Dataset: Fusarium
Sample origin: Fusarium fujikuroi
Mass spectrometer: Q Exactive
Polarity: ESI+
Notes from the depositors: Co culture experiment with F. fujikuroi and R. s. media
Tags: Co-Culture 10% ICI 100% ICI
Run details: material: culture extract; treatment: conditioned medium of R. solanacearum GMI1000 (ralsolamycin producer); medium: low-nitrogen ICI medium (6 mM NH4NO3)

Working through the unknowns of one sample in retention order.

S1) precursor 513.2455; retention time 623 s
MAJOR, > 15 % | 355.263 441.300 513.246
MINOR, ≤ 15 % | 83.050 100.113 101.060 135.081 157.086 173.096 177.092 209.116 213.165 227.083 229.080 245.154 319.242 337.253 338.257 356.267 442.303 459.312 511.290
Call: C27H38NaO8+; most likely C27H38O8 as [M+Na]+. No structure assigned. (p = 0.74).
Peak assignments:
- 83.050 C5H7O+
- 101.060 C5H9O2+
- 157.086 C8H13O3+
- 173.096 C12H13O+
- 177.092 C11H13O2+
- 209.116 C10H18NaO3+
- 213.165 C16H21+
- 245.154 C16H21O2+
- 513.246 precursor

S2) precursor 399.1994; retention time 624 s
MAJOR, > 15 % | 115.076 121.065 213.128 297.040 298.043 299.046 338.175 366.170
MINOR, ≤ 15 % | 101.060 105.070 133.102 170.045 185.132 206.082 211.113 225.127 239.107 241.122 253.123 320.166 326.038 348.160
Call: Small ions: 133.102 C10H13+, 115.076 C6H11O2+, 105.070 C8H9+, 101.060 C5H9O2+. No formula scored well. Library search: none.

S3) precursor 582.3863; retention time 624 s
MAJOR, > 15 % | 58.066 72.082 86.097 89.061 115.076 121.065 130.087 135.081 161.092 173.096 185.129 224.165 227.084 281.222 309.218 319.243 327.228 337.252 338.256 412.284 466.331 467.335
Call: Small ions: 161.092 C6H13N2O3+, 130.087 C6H12NO2+, 115.076 C6H11O2+, 89.061 C4H9O2+, 86.097 C5H12N+, 72.082 C4H10N+. Commonly read as 89.061 (polyethylene glycol unit), 86.097 (leucine or isoleucine immonium), though other structures fit. No formula scored well. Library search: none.

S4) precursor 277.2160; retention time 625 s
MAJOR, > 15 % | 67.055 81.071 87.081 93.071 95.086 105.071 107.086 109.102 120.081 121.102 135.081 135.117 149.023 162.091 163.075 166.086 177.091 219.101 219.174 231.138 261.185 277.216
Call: Small ions: 135.117 C10H15+, 121.102 C9H13+, 109.102 C8H13+, 107.086 C8H11+, 105.071 C8H9+, 95.086 C7H11+, 93.071 C7H9+, 87.081 C5H11O+, 81.071 C6H9+, 67.055 C5H7+. No formula scored well. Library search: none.

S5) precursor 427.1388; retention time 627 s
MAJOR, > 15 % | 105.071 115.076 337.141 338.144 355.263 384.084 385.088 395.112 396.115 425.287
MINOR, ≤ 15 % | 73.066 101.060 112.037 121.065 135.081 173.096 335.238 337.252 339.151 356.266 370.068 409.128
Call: Mass differences fit H2O to 409.128. Small ions: 115.076 C6H11O2+, 105.071 C8H9+, 101.060 C5H9O2+, 73.066 C4H9O+. No formula scored well. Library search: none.

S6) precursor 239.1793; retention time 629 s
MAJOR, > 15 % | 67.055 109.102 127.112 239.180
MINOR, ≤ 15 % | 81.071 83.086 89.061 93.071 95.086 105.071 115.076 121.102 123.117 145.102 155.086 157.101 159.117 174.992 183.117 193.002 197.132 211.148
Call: Best ion formula, uncertain: C18H23+. (p = 0.86).
Peak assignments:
- 67.055 C5H7+
- 81.071 C6H9+
- 83.086 C6H11+
- 93.071 C7H9+
- 95.086 C7H11+
- 105.071 C8H9+
- 109.102 C8H13+
- 121.102 C9H13+
- 123.117 C9H15+
- 145.102 C11H13+ loss of C7H10
- 155.086 C12H11+ loss of C6H12
- 157.101 C12H13+ loss of C6H10
- 159.117 C12H15+ loss of C6H8
- 183.117 C14H15+ loss of C4H8
- 197.132 C15H17+ loss of C3H6
- 211.148 C16H19+ loss of C2H4
- 239.180 precursor

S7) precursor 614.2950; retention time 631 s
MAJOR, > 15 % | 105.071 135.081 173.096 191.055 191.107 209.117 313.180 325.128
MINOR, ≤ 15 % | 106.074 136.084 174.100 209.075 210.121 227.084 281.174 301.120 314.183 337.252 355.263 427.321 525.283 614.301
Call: Small ions: 105.071 C8H9+. No formula scored well. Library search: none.

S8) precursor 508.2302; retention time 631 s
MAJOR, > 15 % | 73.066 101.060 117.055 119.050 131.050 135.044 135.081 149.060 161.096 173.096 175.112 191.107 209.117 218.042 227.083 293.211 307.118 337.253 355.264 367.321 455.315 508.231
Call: Formula candidates: C22H39NO10P+ (90% of fragment height); C27H35NNaO7+ (90% of fragment height). If C22H39NO10P+: peaks explained: 293.211 C18H29O3+, 227.083 C11H16O3P+, 218.042 C4H13NO7P+, 209.117 C12H17O3+, 191.107 C12H15O2+, 175.112 C12H15O+, 173.096 C12H13O+, 161.096 C11H13O+, 149.060 C9H9O2+, 135.044 C8H7O2+, 131.050 C9H7O+, 119.050 C8H7O+, 117.055 C5H9O3+, 101.060 C5H9O2+, 73.066 C4H9O+. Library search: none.
